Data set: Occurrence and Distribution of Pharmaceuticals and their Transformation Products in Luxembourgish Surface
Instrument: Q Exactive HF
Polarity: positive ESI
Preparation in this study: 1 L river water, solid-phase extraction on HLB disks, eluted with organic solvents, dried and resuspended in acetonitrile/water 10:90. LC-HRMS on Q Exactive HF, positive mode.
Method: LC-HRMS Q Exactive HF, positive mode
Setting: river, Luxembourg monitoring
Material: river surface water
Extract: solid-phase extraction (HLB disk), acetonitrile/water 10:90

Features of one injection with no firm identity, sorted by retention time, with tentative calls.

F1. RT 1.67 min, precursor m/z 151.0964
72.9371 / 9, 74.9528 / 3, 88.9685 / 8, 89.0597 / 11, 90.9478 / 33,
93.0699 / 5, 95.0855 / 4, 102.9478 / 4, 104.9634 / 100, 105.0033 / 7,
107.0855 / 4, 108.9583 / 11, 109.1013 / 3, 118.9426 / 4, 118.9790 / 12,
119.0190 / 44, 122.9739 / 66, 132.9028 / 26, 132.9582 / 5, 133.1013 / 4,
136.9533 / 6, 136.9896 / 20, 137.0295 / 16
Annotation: Likely formula C6H14O4 ([M+H]+, ion C6H15O4+). Some main peaks are unassigned, so the spectrum may be mixed.

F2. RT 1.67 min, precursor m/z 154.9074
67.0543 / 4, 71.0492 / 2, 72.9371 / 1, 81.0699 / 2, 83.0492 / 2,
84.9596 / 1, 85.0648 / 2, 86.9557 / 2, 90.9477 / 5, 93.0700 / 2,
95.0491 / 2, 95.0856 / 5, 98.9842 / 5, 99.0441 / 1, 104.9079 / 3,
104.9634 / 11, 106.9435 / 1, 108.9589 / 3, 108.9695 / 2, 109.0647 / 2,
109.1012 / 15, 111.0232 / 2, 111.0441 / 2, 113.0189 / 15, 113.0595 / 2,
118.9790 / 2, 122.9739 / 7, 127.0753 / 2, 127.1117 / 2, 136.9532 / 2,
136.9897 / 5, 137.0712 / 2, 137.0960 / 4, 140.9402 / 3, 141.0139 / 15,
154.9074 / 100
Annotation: No confident match or formula.

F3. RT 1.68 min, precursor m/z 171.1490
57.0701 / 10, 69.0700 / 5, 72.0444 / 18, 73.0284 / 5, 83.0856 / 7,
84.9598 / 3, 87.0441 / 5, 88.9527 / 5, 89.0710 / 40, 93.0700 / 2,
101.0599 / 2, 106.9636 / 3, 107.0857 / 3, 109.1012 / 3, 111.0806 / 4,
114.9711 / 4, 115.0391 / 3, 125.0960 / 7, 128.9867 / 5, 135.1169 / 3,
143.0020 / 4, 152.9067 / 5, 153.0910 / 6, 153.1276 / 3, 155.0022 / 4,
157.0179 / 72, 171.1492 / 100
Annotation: Tentative composition C9H19N2O+.

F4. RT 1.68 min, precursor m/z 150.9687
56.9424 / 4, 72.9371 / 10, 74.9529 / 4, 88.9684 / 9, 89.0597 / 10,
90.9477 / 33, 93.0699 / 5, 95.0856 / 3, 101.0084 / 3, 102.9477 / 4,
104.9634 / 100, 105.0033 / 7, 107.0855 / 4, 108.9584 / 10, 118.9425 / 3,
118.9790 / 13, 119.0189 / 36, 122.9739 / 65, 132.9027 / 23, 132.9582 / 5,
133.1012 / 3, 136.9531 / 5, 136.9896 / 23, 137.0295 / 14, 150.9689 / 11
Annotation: Reads as inorganic or metal-containing ion. (p = 0.80)

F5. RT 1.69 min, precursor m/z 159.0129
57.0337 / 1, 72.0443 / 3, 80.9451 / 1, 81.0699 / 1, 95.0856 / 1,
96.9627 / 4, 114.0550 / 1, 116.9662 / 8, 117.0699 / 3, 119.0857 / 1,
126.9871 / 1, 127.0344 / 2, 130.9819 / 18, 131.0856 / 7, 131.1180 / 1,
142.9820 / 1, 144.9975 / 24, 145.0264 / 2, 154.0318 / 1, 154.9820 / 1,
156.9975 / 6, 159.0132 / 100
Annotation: Precursor loses C2H4 to 130.9819, C3H6 to 116.9662.

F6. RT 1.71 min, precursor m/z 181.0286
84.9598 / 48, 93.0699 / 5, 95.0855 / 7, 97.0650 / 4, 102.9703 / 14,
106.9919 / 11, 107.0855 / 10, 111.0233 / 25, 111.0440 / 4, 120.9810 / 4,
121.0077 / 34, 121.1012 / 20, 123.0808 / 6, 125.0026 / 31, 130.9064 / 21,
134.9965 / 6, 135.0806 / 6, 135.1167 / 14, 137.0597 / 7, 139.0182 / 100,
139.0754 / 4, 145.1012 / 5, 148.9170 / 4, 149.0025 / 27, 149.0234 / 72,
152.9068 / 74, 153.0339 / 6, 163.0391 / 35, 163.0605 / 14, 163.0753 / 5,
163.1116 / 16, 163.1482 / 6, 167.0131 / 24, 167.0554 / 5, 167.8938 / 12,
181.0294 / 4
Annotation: Likely calcium adduct ion: CaC6H9N2O2+. (p = 0.83)

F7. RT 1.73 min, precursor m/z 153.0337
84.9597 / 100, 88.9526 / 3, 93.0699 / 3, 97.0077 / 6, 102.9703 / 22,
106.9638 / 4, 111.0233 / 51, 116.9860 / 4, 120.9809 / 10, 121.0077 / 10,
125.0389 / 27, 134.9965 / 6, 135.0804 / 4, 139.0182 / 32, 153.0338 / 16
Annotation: Precursor loses CO to 125.0389, CH4O to 121.0077, C2H2O to 111.0233.

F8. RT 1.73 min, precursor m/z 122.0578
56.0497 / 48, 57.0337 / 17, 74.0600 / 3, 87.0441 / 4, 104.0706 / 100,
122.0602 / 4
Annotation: Tentative composition C7H8NO+.

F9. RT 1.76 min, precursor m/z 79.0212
61.0108 / 18 C2H5S+ (H2O lost), 62.0186 / 4, 62.9901 / 2, 63.9979 / 54, 79.0213 / 100 C2H7OS+ (precursor)
Annotation: Best structure, with high confidence: Dimethyl sulfoxide, C[S+](C)[O-] (C2H6OS, [M+H]+). (p = 0.90).
Chance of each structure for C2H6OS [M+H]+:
  0.90 Dimethyl sulfoxide, C[S+](C)[O-]
  0.10 other

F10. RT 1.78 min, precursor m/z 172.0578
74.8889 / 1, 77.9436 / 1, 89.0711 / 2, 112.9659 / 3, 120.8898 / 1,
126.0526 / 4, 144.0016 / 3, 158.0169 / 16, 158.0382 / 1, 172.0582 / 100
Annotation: Tentative composition C5H11NNaO4+. Another ion of the same compound would help confirm this.

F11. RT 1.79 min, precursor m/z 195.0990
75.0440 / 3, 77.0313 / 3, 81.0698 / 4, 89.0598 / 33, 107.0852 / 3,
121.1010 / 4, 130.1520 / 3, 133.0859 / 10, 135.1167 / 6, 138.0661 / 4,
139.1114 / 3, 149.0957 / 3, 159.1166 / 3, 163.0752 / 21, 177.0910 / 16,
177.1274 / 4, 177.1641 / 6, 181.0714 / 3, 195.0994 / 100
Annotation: Small ions: 138.0661 C6H8N3O+, 133.0859 C6H13O3+, 89.0598 C4H9O2+, 81.0698 C6H9+, 75.0440 C3H7O2+. Possible markers: 133.0859 (polyethylene glycol unit), 89.0598 (polyethylene glycol unit).

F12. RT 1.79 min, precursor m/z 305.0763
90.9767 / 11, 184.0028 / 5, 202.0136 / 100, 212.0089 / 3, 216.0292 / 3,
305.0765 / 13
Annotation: Formula candidates: C14H13N2O6+, score 0.29.

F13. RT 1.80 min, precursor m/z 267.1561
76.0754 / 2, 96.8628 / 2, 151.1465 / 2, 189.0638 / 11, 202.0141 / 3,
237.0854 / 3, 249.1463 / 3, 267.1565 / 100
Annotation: Tentative composition C13H24NaO4+. Another ion of the same compound would help confirm this.

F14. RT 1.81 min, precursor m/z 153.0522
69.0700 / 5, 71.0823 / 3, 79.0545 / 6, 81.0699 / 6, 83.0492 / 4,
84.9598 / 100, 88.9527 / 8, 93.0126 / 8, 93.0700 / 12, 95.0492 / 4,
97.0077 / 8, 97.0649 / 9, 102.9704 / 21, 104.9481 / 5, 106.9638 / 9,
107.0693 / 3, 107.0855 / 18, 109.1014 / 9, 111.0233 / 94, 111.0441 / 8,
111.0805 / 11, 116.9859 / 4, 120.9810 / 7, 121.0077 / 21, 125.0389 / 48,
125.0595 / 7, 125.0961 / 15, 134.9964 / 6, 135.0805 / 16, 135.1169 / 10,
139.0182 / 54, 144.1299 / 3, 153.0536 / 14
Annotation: Tentative composition C6H10NaO3+. Another ion of the same compound would help confirm this. Some main peaks are unassigned, so the spectrum may be mixed.

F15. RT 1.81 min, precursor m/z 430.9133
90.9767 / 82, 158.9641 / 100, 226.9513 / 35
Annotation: Likely salt cluster ion: C6H6O12Na7+. (p = 0.84)

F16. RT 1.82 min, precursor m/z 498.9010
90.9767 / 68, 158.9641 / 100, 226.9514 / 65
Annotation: Likely salt cluster ion: C7H3O10F6Na6+. (p = 0.96)
